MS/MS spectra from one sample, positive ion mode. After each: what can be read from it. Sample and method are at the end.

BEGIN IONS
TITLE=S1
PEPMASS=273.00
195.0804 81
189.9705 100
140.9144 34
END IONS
Likely inorganic or metal-containing ion. This scan alone may not settle the call. (p = 0.78). RT 622 s.

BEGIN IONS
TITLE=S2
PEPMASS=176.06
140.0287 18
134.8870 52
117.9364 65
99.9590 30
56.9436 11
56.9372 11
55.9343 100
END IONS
Likely inorganic or metal-containing ion. This scan alone may not settle the call. (p = 0.78). RT 622 s.

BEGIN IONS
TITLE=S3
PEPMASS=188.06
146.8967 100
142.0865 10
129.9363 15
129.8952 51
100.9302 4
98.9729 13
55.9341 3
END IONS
Likely inorganic or metal-containing ion. (p = 0.80). RT 622 s.

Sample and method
Acquired on: ABI Sciex 5600 TripleTOF
Run type: standard
This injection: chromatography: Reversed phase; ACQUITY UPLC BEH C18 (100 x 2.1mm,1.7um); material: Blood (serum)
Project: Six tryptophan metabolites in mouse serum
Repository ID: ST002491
